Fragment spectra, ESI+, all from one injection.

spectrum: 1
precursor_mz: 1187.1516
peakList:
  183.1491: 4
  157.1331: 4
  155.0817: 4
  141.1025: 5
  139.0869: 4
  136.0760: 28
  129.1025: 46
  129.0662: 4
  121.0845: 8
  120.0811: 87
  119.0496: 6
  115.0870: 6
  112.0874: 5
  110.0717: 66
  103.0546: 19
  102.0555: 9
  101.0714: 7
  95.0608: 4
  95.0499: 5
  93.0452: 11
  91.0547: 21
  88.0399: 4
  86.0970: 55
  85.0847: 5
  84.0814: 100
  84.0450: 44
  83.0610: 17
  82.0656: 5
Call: By mass alone: 120.0811 C8H10N+, 115.0870 C5H11N2O+, 112.0874 C5H10N3+, 110.0717 C5H8N3+, 103.0546 C8H7+, 102.0555 C4H8NO2+, 101.0714 C4H9N2O+, 93.0452 C5H5N2+, 91.0547 C7H7+, 86.0970 C5H12N+, 84.0814 C5H10N+, 84.0450 C4H6NO+, 83.0610 C4H7N2+. Retention 357 s.

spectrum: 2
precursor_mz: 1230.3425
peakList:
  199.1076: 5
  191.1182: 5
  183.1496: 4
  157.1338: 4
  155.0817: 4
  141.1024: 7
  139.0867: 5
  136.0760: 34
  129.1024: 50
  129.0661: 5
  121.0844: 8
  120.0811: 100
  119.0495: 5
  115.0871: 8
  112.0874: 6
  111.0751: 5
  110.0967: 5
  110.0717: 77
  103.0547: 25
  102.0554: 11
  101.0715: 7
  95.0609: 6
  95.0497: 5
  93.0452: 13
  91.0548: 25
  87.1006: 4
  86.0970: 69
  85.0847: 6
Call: By mass alone: 120.0811 C8H10N+, 115.0871 C5H11N2O+, 112.0874 C5H10N3+, 110.0717 C5H8N3+, 103.0547 C8H7+, 102.0554 C4H8NO2+, 101.0715 C4H9N2O+, 95.0609 C5H7N2+, 95.0497 C6H7O+, 93.0452 C5H5N2+, 91.0548 C7H7+, 86.0970 C5H12N+. Retention 357 s.

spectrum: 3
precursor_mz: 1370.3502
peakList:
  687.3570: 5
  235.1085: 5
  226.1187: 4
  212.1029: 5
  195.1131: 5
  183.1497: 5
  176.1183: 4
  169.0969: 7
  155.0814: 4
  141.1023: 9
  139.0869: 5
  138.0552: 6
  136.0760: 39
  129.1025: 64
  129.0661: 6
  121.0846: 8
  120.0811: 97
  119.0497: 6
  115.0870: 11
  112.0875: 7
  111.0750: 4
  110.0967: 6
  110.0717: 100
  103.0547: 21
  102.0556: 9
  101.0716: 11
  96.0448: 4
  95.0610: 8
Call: By mass alone: 136.0760 C8H10NO+, 129.0661 C5H9N2O2+, 120.0811 C8H10N+, 115.0870 C5H11N2O+, 112.0875 C5H10N3+, 110.0967 C7H12N+, 110.0717 C5H8N3+, 103.0547 C8H7+, 102.0556 C4H8NO2+, 101.0716 C4H9N2O+, 95.0610 C5H7N2+. Retention 357 s.

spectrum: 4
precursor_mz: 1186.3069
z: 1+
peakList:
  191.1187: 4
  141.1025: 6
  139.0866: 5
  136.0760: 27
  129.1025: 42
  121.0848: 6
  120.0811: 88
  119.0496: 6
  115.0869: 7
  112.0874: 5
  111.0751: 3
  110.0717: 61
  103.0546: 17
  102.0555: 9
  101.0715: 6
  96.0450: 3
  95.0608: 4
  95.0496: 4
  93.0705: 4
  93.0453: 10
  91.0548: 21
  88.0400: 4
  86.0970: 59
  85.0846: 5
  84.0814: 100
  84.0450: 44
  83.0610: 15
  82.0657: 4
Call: By mass alone: 136.0760 C8H10NO+, 120.0811 C8H10N+, 115.0869 C5H11N2O+, 112.0874 C5H10N3+, 110.0717 C5H8N3+, 103.0546 C8H7+, 102.0555 C4H8NO2+, 101.0715 C4H9N2O+, 93.0453 C5H5N2+, 91.0548 C7H7+, 86.0970 C5H12N+, 84.0814 C5H10N+, 84.0450 C4H6NO+, 83.0610 C4H7N2+. Retention 358 s.

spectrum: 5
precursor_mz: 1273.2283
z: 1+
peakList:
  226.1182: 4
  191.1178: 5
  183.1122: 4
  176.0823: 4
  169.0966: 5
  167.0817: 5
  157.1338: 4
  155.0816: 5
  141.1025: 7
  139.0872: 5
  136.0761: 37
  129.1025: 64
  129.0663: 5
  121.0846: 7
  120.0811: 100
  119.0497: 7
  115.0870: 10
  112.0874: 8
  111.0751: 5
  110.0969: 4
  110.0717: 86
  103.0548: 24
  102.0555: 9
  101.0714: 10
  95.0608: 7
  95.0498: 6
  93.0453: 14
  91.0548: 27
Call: By mass alone: 136.0761 C8H10NO+, 129.1025 C6H13N2O+, 120.0811 C8H10N+, 115.0870 C5H11N2O+, 112.0874 C5H10N3+, 110.0717 C5H8N3+, 103.0548 C8H7+, 102.0555 C4H8NO2+, 101.0714 C4H9N2O+, 95.0608 C5H7N2+, 95.0498 C6H7O+, 93.0453 C5H5N2+, 91.0548 C7H7+. Retention 358 s.

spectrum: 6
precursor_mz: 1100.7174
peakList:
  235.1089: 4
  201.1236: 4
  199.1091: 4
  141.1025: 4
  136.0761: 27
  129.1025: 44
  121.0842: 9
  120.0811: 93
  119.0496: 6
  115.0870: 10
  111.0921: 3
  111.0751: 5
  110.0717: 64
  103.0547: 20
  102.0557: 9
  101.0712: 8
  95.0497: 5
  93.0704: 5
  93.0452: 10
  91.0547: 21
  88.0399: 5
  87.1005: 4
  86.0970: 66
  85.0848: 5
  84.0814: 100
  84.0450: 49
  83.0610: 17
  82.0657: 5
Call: By mass alone: 136.0761 C8H10NO+, 120.0811 C8H10N+, 115.0870 C5H11N2O+, 110.0717 C5H8N3+, 103.0547 C8H7+, 102.0557 C4H8NO2+, 101.0712 C4H9N2O+, 93.0704 C7H9+, 93.0452 C5H5N2+, 91.0547 C7H7+, 88.0399 C3H6NO2+, 86.0970 C5H12N+, 84.0814 C5H10N+, 84.0450 C4H6NO+, 83.0610 C4H7N2+, 82.0657 C5H8N+. Retention 361 s.

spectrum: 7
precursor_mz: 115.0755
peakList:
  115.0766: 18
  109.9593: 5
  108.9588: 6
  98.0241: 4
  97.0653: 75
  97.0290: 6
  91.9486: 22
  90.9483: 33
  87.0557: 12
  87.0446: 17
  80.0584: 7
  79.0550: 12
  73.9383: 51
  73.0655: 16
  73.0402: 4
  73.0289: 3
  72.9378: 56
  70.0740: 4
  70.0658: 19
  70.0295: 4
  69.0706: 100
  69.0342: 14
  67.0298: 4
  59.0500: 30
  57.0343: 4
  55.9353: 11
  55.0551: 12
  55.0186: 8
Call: Neutral losses: H2O to 97.0653, C2H4 to 87.0446, C2H2O to 73.0655, CH2O2 to 69.0706. By mass alone: 97.0653 C6H9O+, 87.0557 C3H7N2O+, 87.0446 C4H7O2+, 73.0655 C4H9O+, 70.0658 C4H8N+, 69.0706 C5H9+, 69.0342 C4H5O+, 59.0500 C3H7O+, 55.0551 C4H7+, 55.0186 C3H3O+. Retention 429 s.

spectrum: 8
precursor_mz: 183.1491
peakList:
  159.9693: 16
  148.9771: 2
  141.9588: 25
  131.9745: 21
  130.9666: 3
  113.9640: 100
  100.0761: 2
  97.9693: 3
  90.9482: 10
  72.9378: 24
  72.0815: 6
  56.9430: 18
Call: Likely inorganic or metal-containing ion. Confidence 0.80. Retention 450 s.

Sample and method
Instrument: Q Exactive Plus
Study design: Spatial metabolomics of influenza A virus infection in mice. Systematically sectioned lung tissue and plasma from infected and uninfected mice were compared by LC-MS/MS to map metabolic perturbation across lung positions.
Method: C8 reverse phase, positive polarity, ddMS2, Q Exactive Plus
Run type: blank
Data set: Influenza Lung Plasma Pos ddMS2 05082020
